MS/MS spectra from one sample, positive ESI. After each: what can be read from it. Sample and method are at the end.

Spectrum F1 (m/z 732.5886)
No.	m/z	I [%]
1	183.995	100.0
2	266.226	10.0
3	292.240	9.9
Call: Best ion formula, uncertain: C41H83NO7P+. A better scan would help confirm this. tR 3351 s.

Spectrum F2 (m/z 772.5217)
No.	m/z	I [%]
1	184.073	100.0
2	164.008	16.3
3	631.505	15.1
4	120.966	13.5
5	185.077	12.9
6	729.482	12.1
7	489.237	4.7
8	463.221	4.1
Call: Best ion formula, uncertain: C43H76NNaO7P+. Likely class: Glycerophospholipids. (p = 0.76). tR 3351 s.
Annotated peaks: 164.008 C2H8NNaO4P+; 463.221 C23H37NaO6P+; 489.237 C25H39NaO6P+; 631.505 C41H68NaO3+ (loss of C2H8NO4P); 729.482 C41H71NaO7P+ (loss of C2H5N)

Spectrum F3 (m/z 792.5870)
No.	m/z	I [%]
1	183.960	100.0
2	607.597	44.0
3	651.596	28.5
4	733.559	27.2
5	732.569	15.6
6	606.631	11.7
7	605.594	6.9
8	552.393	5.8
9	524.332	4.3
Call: Best ion formula, uncertain: C46H83NO7P+. A better scan would help confirm this. tR 3352 s.

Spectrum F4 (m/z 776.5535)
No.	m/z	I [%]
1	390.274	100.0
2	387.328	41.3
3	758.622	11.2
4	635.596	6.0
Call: Best ion formula, uncertain: C45H79NO7P+. tR 3354 s.

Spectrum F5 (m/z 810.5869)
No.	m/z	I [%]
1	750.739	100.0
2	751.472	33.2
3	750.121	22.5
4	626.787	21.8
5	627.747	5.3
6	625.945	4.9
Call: Best ion formula, uncertain: C44H84NNaO8P+. The selected precursor is its M+2 isotope peak. tR 3357 s.

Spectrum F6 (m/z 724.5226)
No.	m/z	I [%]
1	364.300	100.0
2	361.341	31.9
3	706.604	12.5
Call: Best ion formula, uncertain: C41H75NO7P+. Likely class: Glycerophospholipids. A better scan would help confirm this. (p = 0.79). tR 3359 s.
Annotated peaks: 364.300 C26H38N+

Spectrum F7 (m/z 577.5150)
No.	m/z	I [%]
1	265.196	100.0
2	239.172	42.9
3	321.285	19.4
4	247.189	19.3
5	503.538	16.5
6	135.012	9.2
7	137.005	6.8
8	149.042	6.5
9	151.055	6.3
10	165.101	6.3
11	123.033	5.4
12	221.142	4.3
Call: Best ion formula, uncertain: C37H69O4+. A better scan would help confirm this. (p = 0.70). tR 3360 s.
Annotated peaks: 265.196 C20H25+

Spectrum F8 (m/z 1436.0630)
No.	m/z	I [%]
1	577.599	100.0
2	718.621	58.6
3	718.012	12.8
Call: Best ion formula, uncertain: C78H153N2O16P2+. Another ion of the same compound would help confirm this. Much of the strong signal is not assigned to this ion. tR 3366 s.

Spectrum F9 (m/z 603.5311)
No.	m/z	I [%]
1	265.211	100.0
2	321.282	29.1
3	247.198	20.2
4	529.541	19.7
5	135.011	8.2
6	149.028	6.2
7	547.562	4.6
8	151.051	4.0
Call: Best ion formula, uncertain: C39H71O4+. Much of the strong signal is not assigned to this ion. tR 3381 s.

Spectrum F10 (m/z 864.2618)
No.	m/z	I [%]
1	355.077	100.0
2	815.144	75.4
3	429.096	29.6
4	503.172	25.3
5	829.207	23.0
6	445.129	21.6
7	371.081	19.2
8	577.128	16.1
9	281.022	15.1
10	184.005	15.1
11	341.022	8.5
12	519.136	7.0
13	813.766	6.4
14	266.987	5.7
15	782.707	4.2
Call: Reads as siloxane background ion. A better scan would help confirm this. (p = 0.93). tR 3396 s.

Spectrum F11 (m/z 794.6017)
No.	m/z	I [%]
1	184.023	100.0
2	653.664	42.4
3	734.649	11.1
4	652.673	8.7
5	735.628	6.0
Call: Best ion formula, uncertain: C46H85NO7P+. A better scan would help confirm this. tR 3396 s.

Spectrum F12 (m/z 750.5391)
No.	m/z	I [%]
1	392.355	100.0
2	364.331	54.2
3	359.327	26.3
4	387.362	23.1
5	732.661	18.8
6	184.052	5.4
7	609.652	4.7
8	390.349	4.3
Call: Best ion formula, uncertain: C43H77NO7P+. A better scan would help confirm this. (p = 0.63). tR 3402 s.
Annotated peaks: 387.362 C27H47O+

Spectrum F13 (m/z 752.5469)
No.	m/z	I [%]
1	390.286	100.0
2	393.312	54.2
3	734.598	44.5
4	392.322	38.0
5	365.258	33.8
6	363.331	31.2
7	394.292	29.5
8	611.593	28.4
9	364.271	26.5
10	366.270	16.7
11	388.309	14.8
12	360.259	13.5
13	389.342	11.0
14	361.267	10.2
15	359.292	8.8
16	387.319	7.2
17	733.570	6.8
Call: Best ion formula, uncertain: C43H77NO7P+. The selected precursor is its M+2 isotope peak. tR 3404 s.

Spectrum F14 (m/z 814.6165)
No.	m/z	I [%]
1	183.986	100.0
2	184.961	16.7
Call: Best ion formula, uncertain: C46H87NO8P+. The selected precursor is its M+2 isotope peak. tR 3407 s.

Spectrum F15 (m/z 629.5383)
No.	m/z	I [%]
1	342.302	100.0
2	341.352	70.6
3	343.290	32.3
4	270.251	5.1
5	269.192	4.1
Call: Best ion formula, uncertain: C41H71O4+. The selected precursor is its M+2 isotope peak. tR 3412 s.

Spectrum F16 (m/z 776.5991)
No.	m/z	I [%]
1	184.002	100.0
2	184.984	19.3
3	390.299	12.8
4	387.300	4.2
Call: A weak lead: HexCer 40:4;O3, C46H83NO9, [M+H-H2O]+. (p = 0.58). tR 3415 s.
Annotated peaks: 390.299 C24H40NO3+

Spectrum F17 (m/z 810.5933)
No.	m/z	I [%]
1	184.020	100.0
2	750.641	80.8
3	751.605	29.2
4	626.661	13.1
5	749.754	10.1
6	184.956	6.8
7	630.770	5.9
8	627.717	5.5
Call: Best ion formula, uncertain: C46H85NO8P+. A better scan would help confirm this. tR 3416 s.

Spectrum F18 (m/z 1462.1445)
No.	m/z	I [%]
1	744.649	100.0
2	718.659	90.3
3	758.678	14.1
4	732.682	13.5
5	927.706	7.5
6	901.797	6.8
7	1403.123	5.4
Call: Best ion formula, uncertain: C80H164N2NaO14P2+. Another ion of the same compound would help confirm this. Much of the strong signal is not assigned to this ion. tR 3419 s.

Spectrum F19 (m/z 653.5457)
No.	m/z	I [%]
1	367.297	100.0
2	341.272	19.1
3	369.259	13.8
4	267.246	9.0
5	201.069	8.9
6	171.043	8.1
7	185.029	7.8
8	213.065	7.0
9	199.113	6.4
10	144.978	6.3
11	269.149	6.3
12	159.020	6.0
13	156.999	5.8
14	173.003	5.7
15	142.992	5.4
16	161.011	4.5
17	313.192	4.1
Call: Composition C43H73O4+; not identified further. A better scan would help confirm this. tR 3421 s.

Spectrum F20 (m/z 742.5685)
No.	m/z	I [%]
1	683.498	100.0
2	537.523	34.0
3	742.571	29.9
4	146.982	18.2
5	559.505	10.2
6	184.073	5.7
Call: C40H82NNaO7P+; most likely C40H82NO7P as [M+Na]+. No structure assigned. (p = 0.95). tR 3426 s.
Annotated peaks: 146.982 C2H5NaO4P+; 537.523 C35H69O3+; 683.498 C37H73NaO7P+ (loss of C3H9N); 742.571 precursor

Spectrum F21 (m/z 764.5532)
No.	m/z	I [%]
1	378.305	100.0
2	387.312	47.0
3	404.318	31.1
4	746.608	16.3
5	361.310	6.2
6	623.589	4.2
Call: Composition C44H79NO7P+; not identified further. Likely class: Glycerophospholipids. A better scan would help confirm this. (p = 0.98). tR 3427 s.
Annotated peaks: 361.310 C24H41O2+; 387.312 C25H41NO2+•

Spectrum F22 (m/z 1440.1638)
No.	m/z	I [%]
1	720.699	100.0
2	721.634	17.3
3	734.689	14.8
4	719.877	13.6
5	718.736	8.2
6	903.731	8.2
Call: Composition C80H165N2O14P2+; not identified further. Another ion of the same compound would help confirm this. Much of the strong signal is not assigned to this ion. tR 3429 s.

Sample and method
Sample origin: Homo sapiens
Mass spectrometer: LTQ Orbitrap Velos
Study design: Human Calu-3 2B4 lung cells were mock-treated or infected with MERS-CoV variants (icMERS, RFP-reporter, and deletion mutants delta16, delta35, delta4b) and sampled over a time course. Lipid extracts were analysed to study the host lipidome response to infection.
Run details: time: 18 hours; material: Calu-3 2B4 cells; method: lipidomics, positive mode; treatment: mock infection
Title: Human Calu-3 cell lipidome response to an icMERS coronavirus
